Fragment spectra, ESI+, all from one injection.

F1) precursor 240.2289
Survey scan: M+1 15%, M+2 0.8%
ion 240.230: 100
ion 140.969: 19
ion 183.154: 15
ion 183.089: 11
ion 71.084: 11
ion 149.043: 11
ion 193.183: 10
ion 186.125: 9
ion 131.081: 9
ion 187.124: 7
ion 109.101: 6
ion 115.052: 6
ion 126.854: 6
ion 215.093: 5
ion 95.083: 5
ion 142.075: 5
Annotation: Low-mass fragments fit 71.084 C5H11+. Observed at 2.0 min. Energy setting: 15.

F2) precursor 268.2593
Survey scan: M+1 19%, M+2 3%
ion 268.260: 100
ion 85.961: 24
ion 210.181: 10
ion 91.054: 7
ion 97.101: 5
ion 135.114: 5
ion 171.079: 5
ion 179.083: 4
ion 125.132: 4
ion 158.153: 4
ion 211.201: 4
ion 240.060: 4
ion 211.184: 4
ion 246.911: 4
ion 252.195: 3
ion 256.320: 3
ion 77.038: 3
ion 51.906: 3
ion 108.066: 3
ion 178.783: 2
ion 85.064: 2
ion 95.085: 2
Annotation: Not annotated. Observed at 2.0 min. Energy setting: 15.

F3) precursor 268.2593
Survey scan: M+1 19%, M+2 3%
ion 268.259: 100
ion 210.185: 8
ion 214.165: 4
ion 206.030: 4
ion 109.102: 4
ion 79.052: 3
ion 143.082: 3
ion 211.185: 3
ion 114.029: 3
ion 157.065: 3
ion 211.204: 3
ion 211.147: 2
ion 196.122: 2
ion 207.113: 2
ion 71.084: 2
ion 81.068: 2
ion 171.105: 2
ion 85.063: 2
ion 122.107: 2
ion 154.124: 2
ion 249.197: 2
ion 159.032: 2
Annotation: Low-mass fragments fit 71.084 C5H11+. Observed at 2.0 min. Energy setting: 15.

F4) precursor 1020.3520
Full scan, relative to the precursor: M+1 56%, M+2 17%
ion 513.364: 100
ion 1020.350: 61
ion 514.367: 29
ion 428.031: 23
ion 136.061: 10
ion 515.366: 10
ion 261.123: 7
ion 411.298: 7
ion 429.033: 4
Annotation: [M+H]+ of C38H68N7O17P3S; a weak lead is 2-methylhexadecanoyl-CoA, CCCCCCCCCCCCCCC(C)C(=O)SCCNC(=O)CCNC(=O)C(O)C(C)(C)COP(=O)(O)OP(=O)(O)OCC1OC(n2cnc3c(N)ncnc32)C(O)C1OP(=O)(O)O or something close to it. Class: Fatty Acyls. Observed at 2.0 min. Energy setting: 15.

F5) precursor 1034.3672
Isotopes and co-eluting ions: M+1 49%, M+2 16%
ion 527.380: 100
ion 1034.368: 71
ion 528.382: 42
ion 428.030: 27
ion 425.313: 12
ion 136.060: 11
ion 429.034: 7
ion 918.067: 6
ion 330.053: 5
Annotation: Composition C39H71N7O17P3S+; not identified further. Much of the strong signal is not assigned to this ion. Observed at 2.1 min. Energy setting: 15.

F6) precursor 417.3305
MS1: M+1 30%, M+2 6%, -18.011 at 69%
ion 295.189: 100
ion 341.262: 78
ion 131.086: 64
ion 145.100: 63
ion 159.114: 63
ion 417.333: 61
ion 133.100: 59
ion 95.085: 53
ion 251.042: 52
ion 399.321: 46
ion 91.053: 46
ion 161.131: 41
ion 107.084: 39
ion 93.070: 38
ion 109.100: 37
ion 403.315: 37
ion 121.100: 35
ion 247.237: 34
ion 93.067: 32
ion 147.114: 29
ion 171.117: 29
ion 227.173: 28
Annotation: Precursor loses H2O to 399.321. Low-mass fragments fit 93.070 C7H9+. Observed at 2.1 min. Energy setting: 15.

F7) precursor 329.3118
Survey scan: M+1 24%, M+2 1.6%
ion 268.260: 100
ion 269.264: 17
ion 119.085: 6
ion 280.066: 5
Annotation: Ranked ion formulas (unconfirmed): C19H41N2O2+ 0.21. Observed at 2.1 min. Energy setting: 15.

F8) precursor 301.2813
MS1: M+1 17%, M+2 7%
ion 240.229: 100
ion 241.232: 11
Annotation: [M+H]+ of C17H36N2O2; a weak lead is lauramidopropyl dimethylamine oxide, CCCCCCCCCCCC(=O)NCCC[N+](C)(C)[O-] or something close to it. Class: Fatty Acyls. Observed at 2.1 min. Energy setting: 15.
Candidates for C17H36N2O2 [M+H]+, with the chance of each: 61% lauramidopropyl dimethylamine oxide, CCCCCCCCCCCC(=O)NCCC[N+](C)(C)[O-]; 39% not listed
Assigned peaks: 240.229 C15H30NO+

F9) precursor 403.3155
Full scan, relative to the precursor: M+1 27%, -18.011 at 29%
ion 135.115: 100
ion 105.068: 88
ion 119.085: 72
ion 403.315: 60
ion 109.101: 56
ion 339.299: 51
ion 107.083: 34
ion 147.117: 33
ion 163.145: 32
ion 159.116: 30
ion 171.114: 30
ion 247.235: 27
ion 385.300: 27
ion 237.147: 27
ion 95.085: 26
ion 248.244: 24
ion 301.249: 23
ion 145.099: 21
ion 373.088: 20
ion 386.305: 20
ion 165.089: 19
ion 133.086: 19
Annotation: Precursor loses CH2O2 + H2O to 339.299. Ranked ion formulas (unconfirmed): C21H43N2O5+ 0.25. Observed at 2.1 min. Energy setting: 15.

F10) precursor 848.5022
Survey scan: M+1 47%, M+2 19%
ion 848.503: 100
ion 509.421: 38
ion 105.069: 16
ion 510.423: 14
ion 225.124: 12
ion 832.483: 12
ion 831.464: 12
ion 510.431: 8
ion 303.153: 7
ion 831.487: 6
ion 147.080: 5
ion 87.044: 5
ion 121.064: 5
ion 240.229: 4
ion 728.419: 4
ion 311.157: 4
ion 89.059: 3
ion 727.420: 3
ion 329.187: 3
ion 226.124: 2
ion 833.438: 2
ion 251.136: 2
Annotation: Low-mass fragments fit 89.059 C4H9O2+, 87.044 C4H7O2+. Observed at 2.1 min. Energy setting: 15.

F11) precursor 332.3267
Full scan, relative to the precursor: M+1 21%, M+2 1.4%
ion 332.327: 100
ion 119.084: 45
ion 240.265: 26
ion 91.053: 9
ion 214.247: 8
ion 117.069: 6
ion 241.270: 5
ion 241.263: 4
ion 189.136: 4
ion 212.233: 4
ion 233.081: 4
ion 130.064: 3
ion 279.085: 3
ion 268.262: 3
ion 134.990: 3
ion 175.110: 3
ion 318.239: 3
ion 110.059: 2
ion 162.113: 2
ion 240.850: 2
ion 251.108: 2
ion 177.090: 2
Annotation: Ranked ion formulas (unconfirmed): C23H42N+ 0.22. Observed at 2.1 min. Energy setting: 15.

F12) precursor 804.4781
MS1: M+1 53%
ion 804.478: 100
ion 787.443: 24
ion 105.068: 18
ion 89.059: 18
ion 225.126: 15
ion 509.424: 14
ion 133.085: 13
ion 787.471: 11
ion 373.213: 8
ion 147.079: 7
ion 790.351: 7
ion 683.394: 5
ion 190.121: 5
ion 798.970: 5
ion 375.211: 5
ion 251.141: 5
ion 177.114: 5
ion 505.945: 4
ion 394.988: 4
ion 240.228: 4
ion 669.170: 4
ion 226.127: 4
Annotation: Precursor loses NH3 to 787.443. Low-mass fragments fit 89.059 C4H9O2+. Often a marker: 89.059 (polyethylene glycol unit); isomers are possible. Observed at 2.1 min. Energy setting: 15.

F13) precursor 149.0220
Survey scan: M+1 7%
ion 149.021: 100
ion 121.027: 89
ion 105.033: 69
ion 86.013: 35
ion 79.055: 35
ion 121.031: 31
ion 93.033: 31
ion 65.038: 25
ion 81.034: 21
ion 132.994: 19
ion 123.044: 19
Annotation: Tentative composition C8H5O3+. Observed at 2.1 min. Energy setting: 15.
Assigned peaks: 65.038 C5H5+; 93.033 C6H5O+; 105.033 C7H5O+; 121.027 C7H5O2+; 149.021 C8H5O3+ precursor

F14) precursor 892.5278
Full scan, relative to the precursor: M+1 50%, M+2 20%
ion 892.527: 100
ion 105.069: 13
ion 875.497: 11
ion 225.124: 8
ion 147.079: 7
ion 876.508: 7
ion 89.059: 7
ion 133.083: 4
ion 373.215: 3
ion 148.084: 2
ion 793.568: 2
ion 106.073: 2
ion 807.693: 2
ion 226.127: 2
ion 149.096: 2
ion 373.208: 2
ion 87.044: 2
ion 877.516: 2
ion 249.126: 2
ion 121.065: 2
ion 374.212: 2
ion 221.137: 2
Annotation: Precursor loses NH3 to 875.497. Low-mass fragments fit 89.059 C4H9O2+, 87.044 C4H7O2+. Often a marker: 89.059 (polyethylene glycol unit); isomers are possible. Observed at 2.1 min. Energy setting: 15.

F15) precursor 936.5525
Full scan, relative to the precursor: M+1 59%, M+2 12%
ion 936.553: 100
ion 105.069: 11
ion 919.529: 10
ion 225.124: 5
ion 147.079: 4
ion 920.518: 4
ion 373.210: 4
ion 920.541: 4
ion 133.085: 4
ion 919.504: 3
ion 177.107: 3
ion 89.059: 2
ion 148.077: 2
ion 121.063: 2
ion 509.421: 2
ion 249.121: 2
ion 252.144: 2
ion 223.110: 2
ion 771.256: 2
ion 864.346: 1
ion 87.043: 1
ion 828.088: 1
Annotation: Precursor loses NH3 to 919.529. Low-mass fragments fit 89.059 C4H9O2+, 87.043 C4H7O2+. Often a marker: 89.059 (polyethylene glycol unit); isomers are possible. Observed at 2.1 min. Energy setting: 15.

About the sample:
Acquired on: Waters SYNAPT G2-S
